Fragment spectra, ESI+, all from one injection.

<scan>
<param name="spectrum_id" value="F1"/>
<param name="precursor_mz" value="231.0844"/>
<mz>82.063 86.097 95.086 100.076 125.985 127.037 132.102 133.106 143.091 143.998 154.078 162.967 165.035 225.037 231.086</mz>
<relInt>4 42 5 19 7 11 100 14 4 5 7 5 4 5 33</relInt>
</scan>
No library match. No formula scored well. By mass alone: 100.076 C5H10NO+. Eluted at 31 s.

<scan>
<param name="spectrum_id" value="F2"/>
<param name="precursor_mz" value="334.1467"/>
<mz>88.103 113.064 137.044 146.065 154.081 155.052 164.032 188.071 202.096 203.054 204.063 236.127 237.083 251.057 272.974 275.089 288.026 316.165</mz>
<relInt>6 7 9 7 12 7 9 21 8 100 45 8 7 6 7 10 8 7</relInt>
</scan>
Ion formula probably C18H24NO3S+. A better scan would help confirm this. Eluted at 31 s.

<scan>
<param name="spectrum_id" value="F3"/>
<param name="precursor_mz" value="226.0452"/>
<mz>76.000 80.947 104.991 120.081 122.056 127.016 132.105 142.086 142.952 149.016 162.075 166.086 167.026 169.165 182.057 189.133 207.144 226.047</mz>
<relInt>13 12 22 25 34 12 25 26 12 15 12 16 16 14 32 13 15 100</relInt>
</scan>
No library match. No formula scored well. Eluted at 32 s.

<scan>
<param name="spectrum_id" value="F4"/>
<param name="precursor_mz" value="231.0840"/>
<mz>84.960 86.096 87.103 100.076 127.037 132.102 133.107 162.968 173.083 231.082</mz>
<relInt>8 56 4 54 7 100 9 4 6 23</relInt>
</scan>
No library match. No formula scored well. By mass alone: 100.076 C5H10NO+. Eluted at 32 s.

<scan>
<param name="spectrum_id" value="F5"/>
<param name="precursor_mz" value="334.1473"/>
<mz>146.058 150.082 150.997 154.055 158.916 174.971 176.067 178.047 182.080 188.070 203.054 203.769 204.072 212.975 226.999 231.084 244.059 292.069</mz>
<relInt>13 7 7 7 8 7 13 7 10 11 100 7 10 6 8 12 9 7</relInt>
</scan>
Ion formula probably C18H24NO3S+. A better scan would help confirm this. Eluted at 32 s.

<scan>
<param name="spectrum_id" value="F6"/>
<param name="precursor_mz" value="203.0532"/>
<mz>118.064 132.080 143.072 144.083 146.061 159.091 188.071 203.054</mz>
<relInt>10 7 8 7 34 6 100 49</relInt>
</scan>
Probably not a sample metabolite as such: calcium adduct ion, CaC6H15N2OS+. Estimated probability 0.57. Eluted at 33 s.

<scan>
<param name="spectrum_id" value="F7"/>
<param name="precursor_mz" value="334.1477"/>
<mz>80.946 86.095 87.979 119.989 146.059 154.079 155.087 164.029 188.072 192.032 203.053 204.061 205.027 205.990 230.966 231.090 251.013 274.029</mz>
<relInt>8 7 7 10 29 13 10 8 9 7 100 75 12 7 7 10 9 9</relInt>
<annotation>"" "" "" "" "C9H8NO+" "" "" "" "" "" "C12H11OS+" "C12H12OS+•" "" "" "" "" "" ""</annotation>
</scan>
Likely formula C18H23NO3S ([M+H]+, ion C18H24NO3S+). A better scan would help confirm this. Estimated probability 0.78. Eluted at 34 s.

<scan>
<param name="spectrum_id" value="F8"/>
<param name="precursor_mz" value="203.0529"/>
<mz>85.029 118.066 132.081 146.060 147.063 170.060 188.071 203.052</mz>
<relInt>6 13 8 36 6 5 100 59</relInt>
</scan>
Probably not a sample metabolite as such: calcium adduct ion, CaC6H15N2OS+. Estimated probability 0.57. Eluted at 34 s.

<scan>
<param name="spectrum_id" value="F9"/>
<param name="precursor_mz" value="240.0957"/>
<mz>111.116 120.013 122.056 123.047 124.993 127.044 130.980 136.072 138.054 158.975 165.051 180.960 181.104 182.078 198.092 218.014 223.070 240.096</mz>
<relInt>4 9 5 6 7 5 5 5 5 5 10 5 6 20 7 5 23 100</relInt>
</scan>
Tentatively Acetylcitrulline, CC(=O)NC(CCCNC(N)=O)C(=O)O (C8H15N3O4, [M+Na]+). Eluted at 34 s.

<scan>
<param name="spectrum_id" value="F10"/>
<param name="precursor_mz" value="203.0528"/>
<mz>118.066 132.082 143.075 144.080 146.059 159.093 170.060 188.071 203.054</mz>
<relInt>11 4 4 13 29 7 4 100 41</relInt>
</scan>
Probably not a sample metabolite as such: calcium adduct ion, CaC6H15N2OS+. Estimated probability 0.57. Eluted at 36 s.

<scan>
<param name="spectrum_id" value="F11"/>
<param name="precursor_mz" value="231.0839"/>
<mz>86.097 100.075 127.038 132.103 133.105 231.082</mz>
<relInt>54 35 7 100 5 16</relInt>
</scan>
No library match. No formula scored well. Eluted at 36 s.

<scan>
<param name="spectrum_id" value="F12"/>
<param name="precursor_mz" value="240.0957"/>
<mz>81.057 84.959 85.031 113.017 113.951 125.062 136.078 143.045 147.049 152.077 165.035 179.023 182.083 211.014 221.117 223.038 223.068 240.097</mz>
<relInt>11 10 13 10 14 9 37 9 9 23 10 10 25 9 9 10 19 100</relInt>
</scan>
Ion formula probably C8H15N3NaO4+. A better scan would help confirm this. Eluted at 36 s.

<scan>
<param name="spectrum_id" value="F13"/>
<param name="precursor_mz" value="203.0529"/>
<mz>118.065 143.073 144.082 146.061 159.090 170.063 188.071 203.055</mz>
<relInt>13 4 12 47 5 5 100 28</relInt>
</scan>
Probably not a sample metabolite as such: calcium adduct ion, CaC6H15N2OS+. Estimated probability 0.57. Eluted at 37 s.

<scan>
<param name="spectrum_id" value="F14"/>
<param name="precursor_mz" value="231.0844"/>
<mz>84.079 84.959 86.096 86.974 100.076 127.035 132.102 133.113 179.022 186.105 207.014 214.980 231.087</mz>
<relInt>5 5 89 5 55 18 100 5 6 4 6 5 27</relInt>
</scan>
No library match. No formula scored well. By mass alone: 100.076 C5H10NO+. Eluted at 37 s.

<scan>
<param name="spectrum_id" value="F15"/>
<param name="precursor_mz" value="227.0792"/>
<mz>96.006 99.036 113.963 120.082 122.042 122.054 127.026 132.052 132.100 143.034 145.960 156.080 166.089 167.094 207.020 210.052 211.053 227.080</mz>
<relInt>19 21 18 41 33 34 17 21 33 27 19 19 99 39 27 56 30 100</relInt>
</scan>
Composition C11H12N2NaO2+; not identified further. This ion alone may not settle the call. Eluted at 37 s.

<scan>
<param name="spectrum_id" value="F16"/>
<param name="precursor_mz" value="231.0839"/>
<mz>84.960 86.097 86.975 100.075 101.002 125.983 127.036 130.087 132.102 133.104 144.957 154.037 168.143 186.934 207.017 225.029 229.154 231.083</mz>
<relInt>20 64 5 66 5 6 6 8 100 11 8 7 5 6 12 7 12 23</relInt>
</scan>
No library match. No formula scored well. Eluted at 39 s.

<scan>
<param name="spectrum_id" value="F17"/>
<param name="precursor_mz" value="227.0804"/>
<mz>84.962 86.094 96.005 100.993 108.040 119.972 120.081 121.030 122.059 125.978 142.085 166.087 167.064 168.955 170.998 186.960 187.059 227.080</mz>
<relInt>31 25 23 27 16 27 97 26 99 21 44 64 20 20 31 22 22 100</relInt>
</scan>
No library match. No formula scored well. By mass alone: 120.081 C8H10N+. Eluted at 40 s.

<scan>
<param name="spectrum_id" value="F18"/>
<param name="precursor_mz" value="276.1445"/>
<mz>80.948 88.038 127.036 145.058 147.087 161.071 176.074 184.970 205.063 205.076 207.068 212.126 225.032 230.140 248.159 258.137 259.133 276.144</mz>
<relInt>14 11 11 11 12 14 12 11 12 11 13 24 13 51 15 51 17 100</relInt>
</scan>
Ion formula probably C12H22NO6+. Eluted at 41 s.

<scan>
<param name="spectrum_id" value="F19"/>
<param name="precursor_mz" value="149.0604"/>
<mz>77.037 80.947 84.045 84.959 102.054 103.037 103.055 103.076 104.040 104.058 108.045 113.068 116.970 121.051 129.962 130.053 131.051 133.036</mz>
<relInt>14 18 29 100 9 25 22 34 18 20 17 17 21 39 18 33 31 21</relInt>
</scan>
Composition C9H9O2+; not identified further. A better scan would help confirm this. Much of the strong signal is not assigned to this ion. Eluted at 42 s.

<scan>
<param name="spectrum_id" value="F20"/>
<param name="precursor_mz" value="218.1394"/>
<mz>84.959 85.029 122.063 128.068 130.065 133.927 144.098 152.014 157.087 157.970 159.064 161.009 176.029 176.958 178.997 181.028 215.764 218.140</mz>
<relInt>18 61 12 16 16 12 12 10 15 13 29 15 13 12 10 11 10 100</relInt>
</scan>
Composition C10H20NO4+; not identified further. A better scan would help confirm this. Eluted at 43 s.

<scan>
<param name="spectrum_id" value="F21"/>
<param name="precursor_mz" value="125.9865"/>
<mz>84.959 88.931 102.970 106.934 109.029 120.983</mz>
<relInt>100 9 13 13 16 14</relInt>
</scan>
Probably not a sample metabolite as such: calcium adduct ion, CaC3H4NO2+. Estimated probability 0.65. Eluted at 45 s.

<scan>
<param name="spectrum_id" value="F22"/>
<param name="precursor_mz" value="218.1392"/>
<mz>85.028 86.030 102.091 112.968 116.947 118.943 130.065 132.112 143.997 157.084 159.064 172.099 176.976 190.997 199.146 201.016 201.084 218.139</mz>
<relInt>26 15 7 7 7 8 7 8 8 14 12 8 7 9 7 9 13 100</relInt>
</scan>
Ion formula probably C10H20NO4+. Eluted at 46 s.

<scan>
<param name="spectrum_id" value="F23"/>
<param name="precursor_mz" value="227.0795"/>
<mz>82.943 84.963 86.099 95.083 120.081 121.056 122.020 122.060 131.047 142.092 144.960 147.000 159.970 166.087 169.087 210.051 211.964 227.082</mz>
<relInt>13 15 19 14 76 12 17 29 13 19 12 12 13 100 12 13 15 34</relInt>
<annotation>"" "" "" "" "C8H10N+" "" "" "C7H8NO+" "C7H8NaO+ loss of C4H4N2O" "" "" "" "" "" "C10H12NNa+•" "" "" ""</annotation>
</scan>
Likely formula C11H12N2O2 ([M+Na]+, ion C11H12N2NaO2+). This ion alone may not settle the call. Estimated probability 0.73. Eluted at 46 s.

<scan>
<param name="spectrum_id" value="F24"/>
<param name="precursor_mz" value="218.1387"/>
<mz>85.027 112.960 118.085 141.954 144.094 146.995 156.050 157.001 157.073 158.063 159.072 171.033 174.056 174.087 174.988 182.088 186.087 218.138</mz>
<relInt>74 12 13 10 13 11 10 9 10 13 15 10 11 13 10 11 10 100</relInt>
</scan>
Ion formula probably C10H20NO4+. Eluted at 46 s.

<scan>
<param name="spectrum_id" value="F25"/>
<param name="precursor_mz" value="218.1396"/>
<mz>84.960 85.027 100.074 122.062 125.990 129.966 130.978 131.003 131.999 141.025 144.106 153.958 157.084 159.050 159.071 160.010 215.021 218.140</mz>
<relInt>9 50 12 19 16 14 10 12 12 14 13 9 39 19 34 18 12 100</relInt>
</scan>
Composition C10H20NO4+; not identified further. A better scan would help confirm this. Much of the strong signal is not assigned to this ion. Eluted at 48 s.

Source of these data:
Organism or sample type: Homo sapiens
Instrument: maXis 4G
Preparation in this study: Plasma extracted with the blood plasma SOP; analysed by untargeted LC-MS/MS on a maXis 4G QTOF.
Material: blood plasma
Clinical group: healthy
Data set: Nobel twin study blood plasma
Repository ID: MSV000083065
